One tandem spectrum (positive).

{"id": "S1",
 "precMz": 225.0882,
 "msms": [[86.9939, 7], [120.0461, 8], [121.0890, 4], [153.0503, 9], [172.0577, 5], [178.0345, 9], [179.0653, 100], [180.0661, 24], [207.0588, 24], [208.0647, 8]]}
Ion formula probably C13H10N3O+. What was isolated is the M+1 isotope of that ion. Retention time: 3.1 min.

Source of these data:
Sample origin: Pseudomonas aeruginosa
Acquired on: microTOF LC
Sample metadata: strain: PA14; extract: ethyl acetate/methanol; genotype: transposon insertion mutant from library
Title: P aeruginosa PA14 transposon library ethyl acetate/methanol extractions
